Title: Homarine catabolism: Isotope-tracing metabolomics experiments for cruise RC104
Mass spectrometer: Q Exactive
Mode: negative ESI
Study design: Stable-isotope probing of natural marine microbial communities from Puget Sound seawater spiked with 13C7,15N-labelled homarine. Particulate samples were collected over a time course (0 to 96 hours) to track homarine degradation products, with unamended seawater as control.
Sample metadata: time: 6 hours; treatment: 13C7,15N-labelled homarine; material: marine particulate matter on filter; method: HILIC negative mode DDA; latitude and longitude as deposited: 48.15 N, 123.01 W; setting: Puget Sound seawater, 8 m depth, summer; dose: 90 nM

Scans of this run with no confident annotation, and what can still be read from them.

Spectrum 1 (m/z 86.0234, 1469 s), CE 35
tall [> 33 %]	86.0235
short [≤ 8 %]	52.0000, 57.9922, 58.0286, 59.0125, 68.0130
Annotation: Losses from the precursor: H2O to 68.0130, HCN to 59.0125, CO to 58.0286, C2H4 to 57.9922. Formula: undetermined. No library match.

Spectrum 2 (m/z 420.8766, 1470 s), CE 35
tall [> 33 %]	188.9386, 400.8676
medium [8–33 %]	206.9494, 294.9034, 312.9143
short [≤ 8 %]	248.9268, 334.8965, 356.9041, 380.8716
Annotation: Reads as inorganic or metal-containing ion. The spectrum may be mixed.

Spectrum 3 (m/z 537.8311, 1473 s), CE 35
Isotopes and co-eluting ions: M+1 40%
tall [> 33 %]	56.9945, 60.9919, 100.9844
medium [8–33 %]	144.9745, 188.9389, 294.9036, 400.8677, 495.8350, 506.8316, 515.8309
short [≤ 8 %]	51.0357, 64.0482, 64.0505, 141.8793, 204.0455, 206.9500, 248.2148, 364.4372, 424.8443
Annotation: Reads as inorganic or metal-containing ion.

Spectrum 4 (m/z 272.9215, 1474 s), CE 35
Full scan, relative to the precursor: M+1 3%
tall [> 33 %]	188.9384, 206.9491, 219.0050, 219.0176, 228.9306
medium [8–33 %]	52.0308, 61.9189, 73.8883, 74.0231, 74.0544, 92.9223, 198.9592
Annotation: Reads as inorganic or metal-containing ion. This scan alone may not settle the call.

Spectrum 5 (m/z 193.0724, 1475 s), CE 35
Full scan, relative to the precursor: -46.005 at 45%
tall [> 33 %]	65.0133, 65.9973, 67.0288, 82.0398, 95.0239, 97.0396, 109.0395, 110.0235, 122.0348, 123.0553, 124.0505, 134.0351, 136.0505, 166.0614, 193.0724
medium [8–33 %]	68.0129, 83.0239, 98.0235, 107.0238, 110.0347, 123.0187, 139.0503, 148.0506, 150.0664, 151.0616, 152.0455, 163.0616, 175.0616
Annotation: Best ion formula, uncertain: C8H9N4O2-. This scan alone may not settle the call.

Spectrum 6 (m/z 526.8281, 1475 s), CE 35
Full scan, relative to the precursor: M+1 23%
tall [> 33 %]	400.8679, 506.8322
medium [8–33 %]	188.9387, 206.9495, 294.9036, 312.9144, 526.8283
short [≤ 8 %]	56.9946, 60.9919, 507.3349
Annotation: Reads as inorganic or metal-containing ion.

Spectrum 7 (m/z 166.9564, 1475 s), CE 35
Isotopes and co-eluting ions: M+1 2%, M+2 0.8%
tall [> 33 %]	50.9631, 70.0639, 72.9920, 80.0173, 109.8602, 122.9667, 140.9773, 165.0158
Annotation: Reads as inorganic or metal-containing ion. This scan alone may not settle the call.

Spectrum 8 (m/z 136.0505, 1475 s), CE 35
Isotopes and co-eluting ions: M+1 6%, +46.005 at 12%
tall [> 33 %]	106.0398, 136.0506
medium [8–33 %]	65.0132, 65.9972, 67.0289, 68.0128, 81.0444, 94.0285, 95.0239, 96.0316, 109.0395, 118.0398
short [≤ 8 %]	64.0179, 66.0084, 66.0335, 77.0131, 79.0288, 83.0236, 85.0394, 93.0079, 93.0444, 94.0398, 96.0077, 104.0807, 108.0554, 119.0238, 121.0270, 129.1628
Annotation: Losses from the precursor: NH3 to 119.0238, H2O to 118.0398, HCN to 109.0395, CH2O to 106.0398. Formula: undetermined. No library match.

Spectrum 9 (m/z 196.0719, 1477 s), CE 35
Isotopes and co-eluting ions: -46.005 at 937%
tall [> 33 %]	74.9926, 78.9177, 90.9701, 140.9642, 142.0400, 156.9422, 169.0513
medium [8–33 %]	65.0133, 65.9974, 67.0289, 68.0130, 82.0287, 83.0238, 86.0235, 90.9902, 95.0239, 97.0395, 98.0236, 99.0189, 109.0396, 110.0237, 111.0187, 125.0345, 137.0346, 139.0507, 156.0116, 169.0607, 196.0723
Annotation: Best ion formula, uncertain: C8H10N3O3-. This ion alone may not settle the call.

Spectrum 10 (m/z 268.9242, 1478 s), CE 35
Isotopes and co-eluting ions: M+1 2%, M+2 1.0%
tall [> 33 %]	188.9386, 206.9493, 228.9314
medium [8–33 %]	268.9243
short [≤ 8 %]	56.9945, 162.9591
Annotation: Reads as inorganic or metal-containing ion.

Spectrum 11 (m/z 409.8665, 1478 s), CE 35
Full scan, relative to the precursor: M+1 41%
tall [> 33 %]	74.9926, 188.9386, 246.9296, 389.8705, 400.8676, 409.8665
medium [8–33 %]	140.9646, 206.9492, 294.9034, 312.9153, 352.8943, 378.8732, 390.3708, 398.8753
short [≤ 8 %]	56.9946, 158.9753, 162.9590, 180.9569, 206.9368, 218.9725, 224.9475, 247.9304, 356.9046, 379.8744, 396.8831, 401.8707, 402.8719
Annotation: Reads as inorganic or metal-containing ion.

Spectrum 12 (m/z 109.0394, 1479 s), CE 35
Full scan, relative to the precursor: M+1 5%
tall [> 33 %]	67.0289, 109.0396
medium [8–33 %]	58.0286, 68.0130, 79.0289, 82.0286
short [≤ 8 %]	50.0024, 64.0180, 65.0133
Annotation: Losses from the precursor: HCN to 82.0286, CH2O to 79.0289, C2H2O to 67.0289. Formula: undetermined. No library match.

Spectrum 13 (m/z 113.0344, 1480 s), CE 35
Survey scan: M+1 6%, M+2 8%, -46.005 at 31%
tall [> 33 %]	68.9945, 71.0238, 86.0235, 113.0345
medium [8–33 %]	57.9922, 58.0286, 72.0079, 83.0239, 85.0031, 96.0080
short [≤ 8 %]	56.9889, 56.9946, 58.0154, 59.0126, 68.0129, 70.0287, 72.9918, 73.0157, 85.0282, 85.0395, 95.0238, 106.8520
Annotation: Losses from the precursor: NH3 to 96.0080, HCN to 86.0235, CH2O to 83.0239, C2H2O to 71.0238. Formula: undetermined. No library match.

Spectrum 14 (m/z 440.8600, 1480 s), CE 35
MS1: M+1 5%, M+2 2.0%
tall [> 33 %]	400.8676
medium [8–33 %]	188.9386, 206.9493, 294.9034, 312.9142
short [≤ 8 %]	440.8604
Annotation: Reads as inorganic or metal-containing ion.

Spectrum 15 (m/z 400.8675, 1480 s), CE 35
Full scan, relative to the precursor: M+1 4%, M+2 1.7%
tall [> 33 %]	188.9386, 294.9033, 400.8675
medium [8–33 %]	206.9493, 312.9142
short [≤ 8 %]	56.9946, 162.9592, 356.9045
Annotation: Reads as inorganic or metal-containing ion.
